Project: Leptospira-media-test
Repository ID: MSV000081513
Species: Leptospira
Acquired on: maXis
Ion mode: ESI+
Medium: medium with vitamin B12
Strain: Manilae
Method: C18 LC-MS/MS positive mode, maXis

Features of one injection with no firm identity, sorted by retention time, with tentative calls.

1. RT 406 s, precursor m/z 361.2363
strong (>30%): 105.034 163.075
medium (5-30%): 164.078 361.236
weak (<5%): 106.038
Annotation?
Best ion formula, uncertain: C20H34NaO4+. A better scan would help confirm this. (p = 0.67).
Peaks: 105.034 C7H5O+; 163.075 C10H11O2+; 361.236 C20H34NaO4+ precursor

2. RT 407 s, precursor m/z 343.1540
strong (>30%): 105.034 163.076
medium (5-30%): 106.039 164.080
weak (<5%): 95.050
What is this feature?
[M+H]+ of C20H22O5; best candidate, uncertain: Di(propylene glycol) dibenzoate, CC(COCC(C)OC(=O)c1ccccc1)OC(=O)c1ccccc1. Class: Benzene and substituted derivatives. (p = 0.61).
Peaks: 105.034 C7H5O+; 163.076 C10H11O2+
Possible structures for C20H22O5 [M+H]+ (probability): Di(propylene glycol) dibenzoate, CC(COCC(C)OC(=O)c1ccccc1)OC(=O)c1ccccc1: 61%; 2-(2-benzoyloxypropoxy)propyl benzoate, CC(COC(=O)c1ccccc1)OCC(C)OC(=O)c1ccccc1: 11%; 3-(3-benzoyloxypropoxy)propyl benzoate, O=C(OCCCOCCCOC(=O)c1ccccc1)c1ccccc1: 10%; 2-(1-benzoyloxypropan-2-yloxy)propyl benzoate, CC(COC(=O)c1ccccc1)OC(C)COC(=O)c1ccccc1: 9%; other: 9%

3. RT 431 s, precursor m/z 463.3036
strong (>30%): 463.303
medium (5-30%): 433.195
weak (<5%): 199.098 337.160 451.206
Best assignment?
Best ion formula, uncertain: C25H44NaO6+.
